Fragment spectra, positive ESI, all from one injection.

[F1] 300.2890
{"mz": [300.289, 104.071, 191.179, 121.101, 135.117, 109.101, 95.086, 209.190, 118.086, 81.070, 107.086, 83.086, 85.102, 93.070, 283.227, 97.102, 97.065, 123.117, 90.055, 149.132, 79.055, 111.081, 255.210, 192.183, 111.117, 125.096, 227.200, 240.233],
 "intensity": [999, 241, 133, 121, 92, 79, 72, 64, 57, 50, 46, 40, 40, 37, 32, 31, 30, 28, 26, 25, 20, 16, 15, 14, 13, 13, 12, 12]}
Composition C18H38NO2+; not identified further. A better scan would help confirm this. Eluted at 320 s.
Possible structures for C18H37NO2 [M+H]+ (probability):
  2-[dimethyl(tetradecyl)azaniumyl]acetate, CCCCCCCCCCCCCC[N+](C)(C)CC(=O)[O-] 0.30
  other 0.70
Fragment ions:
  m/z 79.055 C6H7+
  m/z 81.070 C6H9+
  m/z 83.086 C6H11+
  m/z 85.102 C6H13+
  m/z 90.055 C3H8NO2+
  m/z 93.070 C7H9+
  m/z 95.086 C7H11+
  m/z 97.065 C6H9O+
  m/z 97.102 C7H13+
  m/z 104.071 C4H10NO2+
  m/z 107.086 C8H11+
  m/z 109.101 C8H13+
  m/z 111.081 C7H11O+
  m/z 111.117 C8H15+
  m/z 118.086 C5H12NO2+
  m/z 121.101 C9H13+
  m/z 123.117 C9H15+
  m/z 125.096 C8H13O+
  m/z 135.117 C10H15+
  m/z 149.132 C11H17+
  m/z 227.200 C14H27O2+
  m/z 240.233 C15H30NO+
  m/z 300.289 C18H38NO2+ (precursor)

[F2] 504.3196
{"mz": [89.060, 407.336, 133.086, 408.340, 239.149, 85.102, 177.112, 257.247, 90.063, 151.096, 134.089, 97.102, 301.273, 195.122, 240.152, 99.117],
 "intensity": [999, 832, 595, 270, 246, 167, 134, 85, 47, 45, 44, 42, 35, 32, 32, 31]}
[M+NH4]+ of C22H46O9S; probably C12-alkyl-5-ethoxy-sulfate, CCCCCCCCCCCCOCCOCCOCCOCCOCCOS(=O)(=O)O or a near isomer. Class: Organic sulfuric acids and derivatives. Eluted at 323 s.
Possible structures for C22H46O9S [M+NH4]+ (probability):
  C12-alkyl-5-ethoxy-sulfate, CCCCCCCCCCCCOCCOCCOCCOCCOCCOS(=O)(=O)O 0.74
  other 0.26
Fragment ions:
  m/z 85.102 C6H13+
  m/z 89.060 C4H9O2+
  m/z 97.102 C7H13+
  m/z 133.086 C6H13O3+
  m/z 151.096 C6H15O4+
  m/z 177.112 C8H17O4+
  m/z 239.149 C10H23O6+
  m/z 257.247 C16H33O2+
  m/z 407.336 C22H47O6+

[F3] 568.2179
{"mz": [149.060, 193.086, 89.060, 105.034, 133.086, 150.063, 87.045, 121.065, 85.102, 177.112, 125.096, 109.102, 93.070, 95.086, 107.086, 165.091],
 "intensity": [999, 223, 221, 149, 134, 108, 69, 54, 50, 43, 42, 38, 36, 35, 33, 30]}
Ion C30H34NO10+, likely [M+NH4]+ of C30H30O10; structure open. Eluted at 318 s.
Possible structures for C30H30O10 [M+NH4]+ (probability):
  O=C(OCCOCCOC(=O)c1ccccc1C(=O)OCCOCCOC(=O)c1ccccc1)c1ccccc1 (in silico) 0.18
  other 0.82
Fragment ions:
  m/z 85.102 C6H13+
  m/z 87.045 C4H7O2+
  m/z 89.060 C4H9O2+
  m/z 105.034 C7H5O+
  m/z 121.065 C8H9O+
  m/z 125.096 C8H13O+
  m/z 133.086 C6H13O3+
  m/z 149.060 C9H9O2+
  m/z 177.112 C8H17O4+
  m/z 193.086 C11H13O3+

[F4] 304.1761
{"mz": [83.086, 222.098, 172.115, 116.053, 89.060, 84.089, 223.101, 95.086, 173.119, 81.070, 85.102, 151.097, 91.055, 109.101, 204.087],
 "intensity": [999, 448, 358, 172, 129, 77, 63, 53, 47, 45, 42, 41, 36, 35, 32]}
Tentative composition C14H26NO6+. This spectrum alone may not be enough to confirm it. Eluted at 325 s.
Fragment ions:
  m/z 81.070 C6H9+
  m/z 83.086 C6H11+
  m/z 85.102 C6H13+
  m/z 89.060 C4H9O2+
  m/z 95.086 C7H11+
  m/z 151.097 C6H15O4+
  m/z 222.098 C8H16NO6+

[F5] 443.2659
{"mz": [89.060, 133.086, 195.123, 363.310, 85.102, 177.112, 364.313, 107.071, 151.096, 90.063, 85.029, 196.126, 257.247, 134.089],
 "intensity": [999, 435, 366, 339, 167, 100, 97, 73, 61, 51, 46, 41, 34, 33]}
[M+H]+ of C20H42O8S; probably CCCCCCCCCCCCOCCOCCOCCOCCOS(=O)(=O)O or a near isomer. Class: Organic sulfuric acids and derivatives. Eluted at 322 s.
Possible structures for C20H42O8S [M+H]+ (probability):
  CCCCCCCCCCCCOCCOCCOCCOCCOS(=O)(=O)O 0.73
  other 0.27
Fragment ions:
  m/z 85.029 C4H5O2+
  m/z 85.102 C6H13+
  m/z 89.060 C4H9O2+
  m/z 107.071 C4H11O3+
  m/z 133.086 C6H13O3+
  m/z 151.096 C6H15O4+
  m/z 177.112 C8H17O4+
  m/z 195.123 C8H19O5+
  m/z 363.310 C20H43O5+

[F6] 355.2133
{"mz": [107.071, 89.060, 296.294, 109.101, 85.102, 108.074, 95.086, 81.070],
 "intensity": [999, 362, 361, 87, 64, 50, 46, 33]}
[M+H]+ of C16H34O6S; a weak lead is 2-(2-dodecoxyethoxy)ethyl hydrogen sulfate, CCCCCCCCCCCCOCCOCCOS(=O)(=O)O or something close to it. Eluted at 318 s.
Possible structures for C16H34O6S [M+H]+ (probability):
  2-(2-dodecoxyethoxy)ethyl hydrogen sulfate, CCCCCCCCCCCCOCCOCCOS(=O)(=O)O 0.54
  other 0.46
Fragment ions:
  m/z 85.102 C6H13+
  m/z 89.060 C4H9O2+
  m/z 95.086 C7H11+
  m/z 107.071 C4H11O3+
  m/z 109.101 C8H13+

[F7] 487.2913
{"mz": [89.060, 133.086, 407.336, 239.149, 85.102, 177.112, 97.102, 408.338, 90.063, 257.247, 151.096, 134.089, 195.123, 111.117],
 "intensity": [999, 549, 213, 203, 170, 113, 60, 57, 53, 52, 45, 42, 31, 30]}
[M+H]+ of C22H46O9S; a weak lead is C12-alkyl-5-ethoxy-sulfate, CCCCCCCCCCCCOCCOCCOCCOCCOCCOS(=O)(=O)O or something close to it. Class: Organic sulfuric acids and derivatives. Eluted at 324 s.
Possible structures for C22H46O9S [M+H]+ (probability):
  C12-alkyl-5-ethoxy-sulfate, CCCCCCCCCCCCOCCOCCOCCOCCOCCOS(=O)(=O)O 0.62
  other 0.38
Fragment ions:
  m/z 85.102 C6H13+
  m/z 89.060 C4H9O2+
  m/z 97.102 C7H13+
  m/z 133.086 C6H13O3+
  m/z 151.096 C6H15O4+
  m/z 177.112 C8H17O4+
  m/z 239.149 C10H23O6+
  m/z 257.247 C16H33O2+
  m/z 407.336 C22H47O6+

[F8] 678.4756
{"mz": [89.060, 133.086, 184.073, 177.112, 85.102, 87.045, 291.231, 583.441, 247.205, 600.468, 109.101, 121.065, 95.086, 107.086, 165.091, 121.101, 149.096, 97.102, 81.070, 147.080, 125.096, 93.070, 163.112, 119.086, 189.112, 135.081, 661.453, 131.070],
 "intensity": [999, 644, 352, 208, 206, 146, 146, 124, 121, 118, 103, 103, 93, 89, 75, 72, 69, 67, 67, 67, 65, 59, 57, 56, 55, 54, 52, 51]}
Fragments with one fitting formula: 121.101 C9H13+, 119.086 C9H11+, 109.101 C8H13+, 107.086 C8H11+, 97.102 C7H13+, 95.086 C7H11+, 93.070 C7H9+, 89.060 C4H9O2+, 87.045 C4H7O2+, 85.102 C6H13+, 81.070 C6H9+. Commonly read as 89.060 (polyethylene glycol unit), though other structures fit. No formula scored well. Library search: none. Eluted at 325 s.

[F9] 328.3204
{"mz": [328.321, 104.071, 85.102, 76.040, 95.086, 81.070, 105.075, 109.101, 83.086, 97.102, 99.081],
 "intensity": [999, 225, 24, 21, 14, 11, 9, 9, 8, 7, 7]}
Ion C20H42NO2+, likely [M+H]+ of C20H41NO2; structure open. Eluted at 326 s.
Fragment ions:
  m/z 76.040 C2H6NO2+
  m/z 81.070 C6H9+
  m/z 85.102 C6H13+
  m/z 95.086 C7H11+
  m/z 104.071 C4H10NO2+
  m/z 109.101 C8H13+
  m/z 328.321 C20H42NO2+ (precursor)

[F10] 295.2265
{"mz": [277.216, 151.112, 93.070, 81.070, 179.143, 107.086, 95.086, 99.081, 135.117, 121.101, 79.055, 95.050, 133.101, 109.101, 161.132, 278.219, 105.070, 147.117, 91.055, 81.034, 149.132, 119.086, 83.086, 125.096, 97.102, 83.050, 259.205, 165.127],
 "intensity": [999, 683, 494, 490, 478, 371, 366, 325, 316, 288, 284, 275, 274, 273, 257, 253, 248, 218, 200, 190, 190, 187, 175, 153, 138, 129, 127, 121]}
A weak lead: FA 18:3;O, C18H30O3, [M+H]+. Eluted at 320 s.
Fragment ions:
  m/z 79.055 C6H7+
  m/z 81.034 C5H5O+
  m/z 81.070 C6H9+
  m/z 83.050 C5H7O+
  m/z 83.086 C6H11+
  m/z 91.055 C7H7+
  m/z 93.070 C7H9+
  m/z 95.050 C6H7O+
  m/z 95.086 C7H11+
  m/z 97.102 C7H13+
  m/z 99.081 C6H11O+
  m/z 105.070 C8H9+
  m/z 107.086 C8H11+
  m/z 109.101 C8H13+
  m/z 119.086 C9H11+
  m/z 121.101 C9H13+
  m/z 125.096 C8H13O+
  m/z 133.101 C10H13+
  m/z 135.117 C10H15+
  m/z 147.117 C11H15+
  m/z 149.132 C11H17+
  m/z 151.112 C10H15O+
  m/z 161.132 C12H17+
  m/z 165.127 C11H17O+
  m/z 179.143 C12H19O+
  m/z 259.205 C18H27O+
  m/z 277.216 C18H29O2+

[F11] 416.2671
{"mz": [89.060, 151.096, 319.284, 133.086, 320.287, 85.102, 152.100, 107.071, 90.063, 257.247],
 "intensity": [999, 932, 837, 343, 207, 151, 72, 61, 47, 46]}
[M+NH4]+ of C18H38O7S; probably 2-[2-(2-dodecoxyethoxy)ethoxy]ethyl hydrogen sulfate, CCCCCCCCCCCCOCCOCCOCCOS(=O)(=O)O or a near isomer. Class: Organic sulfuric acids and derivatives. Eluted at 321 s.
Possible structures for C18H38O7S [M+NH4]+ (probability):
  2-[2-(2-dodecoxyethoxy)ethoxy]ethyl hydrogen sulfate, CCCCCCCCCCCCOCCOCCOCCOS(=O)(=O)O 0.70
  other 0.30
Fragment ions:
  m/z 85.102 C6H13+
  m/z 89.060 C4H9O2+
  m/z 107.071 C4H11O3+
  m/z 133.086 C6H13O3+
  m/z 151.096 C6H15O4+
  m/z 257.247 C16H33O2+
  m/z 319.284 C18H39O4+

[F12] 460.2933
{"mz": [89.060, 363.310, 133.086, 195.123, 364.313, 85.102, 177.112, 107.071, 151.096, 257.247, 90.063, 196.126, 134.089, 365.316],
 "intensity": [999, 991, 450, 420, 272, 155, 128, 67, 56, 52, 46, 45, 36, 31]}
[M+NH4]+ of C20H42O8S; probably CCCCCCCCCCCCOCCOCCOCCOCCOS(=O)(=O)O or a near isomer. Class: Organic sulfuric acids and derivatives. Eluted at 322 s.
Possible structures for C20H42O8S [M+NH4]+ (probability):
  CCCCCCCCCCCCOCCOCCOCCOCCOS(=O)(=O)O 0.75
  other 0.25
Fragment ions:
  m/z 85.102 C6H13+
  m/z 89.060 C4H9O2+
  m/z 107.071 C4H11O3+
  m/z 133.086 C6H13O3+
  m/z 151.096 C6H15O4+
  m/z 177.112 C8H17O4+
  m/z 195.123 C8H19O5+
  m/z 257.247 C16H33O2+
  m/z 363.310 C20H43O5+

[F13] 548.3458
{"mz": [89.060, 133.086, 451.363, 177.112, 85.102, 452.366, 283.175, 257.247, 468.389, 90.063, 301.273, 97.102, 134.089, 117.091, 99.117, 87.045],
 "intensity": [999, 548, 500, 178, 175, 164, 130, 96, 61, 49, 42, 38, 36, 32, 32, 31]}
[M+NH4]+ of C24H50O10S; a weak lead is CCCCCCCCCCCCOCCOCCOCCOCCOCCOCCOS(=O)(=O)O or something close to it. Class: Organic sulfuric acids and derivatives. Eluted at 326 s.
Possible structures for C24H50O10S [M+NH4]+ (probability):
  CCCCCCCCCCCCOCCOCCOCCOCCOCCOCCOS(=O)(=O)O 0.70
  other 0.30
Fragment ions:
  m/z 85.102 C6H13+
  m/z 89.060 C4H9O2+
  m/z 133.086 C6H13O3+
  m/z 177.112 C8H17O4+
  m/z 257.247 C16H33O2+
  m/z 283.175 C12H27O7+
  m/z 301.273 C18H37O3+
  m/z 451.363 C24H51O7+

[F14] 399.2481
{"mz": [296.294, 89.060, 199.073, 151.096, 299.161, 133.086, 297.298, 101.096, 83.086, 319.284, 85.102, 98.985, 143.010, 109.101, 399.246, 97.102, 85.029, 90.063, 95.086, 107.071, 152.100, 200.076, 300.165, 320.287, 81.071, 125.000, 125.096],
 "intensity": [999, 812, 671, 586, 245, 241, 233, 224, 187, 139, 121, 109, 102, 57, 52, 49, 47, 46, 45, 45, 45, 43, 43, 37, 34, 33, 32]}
Tentative composition C18H40O7P+. A better scan would help confirm this. Eluted at 321 s.
Fragment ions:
  m/z 83.086 C6H11+
  m/z 85.029 C4H5O2+
  m/z 85.102 C6H13+
  m/z 89.060 C4H9O2+
  m/z 95.086 C7H11+
  m/z 97.102 C7H13+
  m/z 98.985 H4O4P+
  m/z 101.096 C6H13O+
  m/z 107.071 C4H11O3+
  m/z 109.101 C8H13+
  m/z 133.086 C6H13O3+
  m/z 143.010 C2H8O5P+
  m/z 151.096 C6H15O4+
  m/z 199.073 C6H16O5P+
  m/z 299.161 C12H28O6P+
  m/z 319.284 C18H39O4+
  m/z 399.246 C18H40O7P+ (precursor)

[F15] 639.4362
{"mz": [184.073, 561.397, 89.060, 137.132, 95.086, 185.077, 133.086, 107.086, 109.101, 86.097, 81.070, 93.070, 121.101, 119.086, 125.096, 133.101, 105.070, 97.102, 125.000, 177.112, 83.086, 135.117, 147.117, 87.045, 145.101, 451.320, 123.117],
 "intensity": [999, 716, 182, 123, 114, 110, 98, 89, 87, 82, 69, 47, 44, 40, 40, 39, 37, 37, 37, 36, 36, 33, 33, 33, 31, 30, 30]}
Fragments with one fitting formula: 137.132 C10H17+, 109.101 C8H13+, 107.086 C8H11+, 95.086 C7H11+, 89.060 C4H9O2+, 86.097 C5H12N+, 81.070 C6H9+. Commonly read as 89.060 (polyethylene glycol unit), though other structures fit. Tentative formulas, best first: C38H59N2O6+ (score 0.11, explains 97%). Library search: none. Eluted at 325 s.

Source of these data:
Source: Homo sapiens
MS platform: Q Exactive
Preparation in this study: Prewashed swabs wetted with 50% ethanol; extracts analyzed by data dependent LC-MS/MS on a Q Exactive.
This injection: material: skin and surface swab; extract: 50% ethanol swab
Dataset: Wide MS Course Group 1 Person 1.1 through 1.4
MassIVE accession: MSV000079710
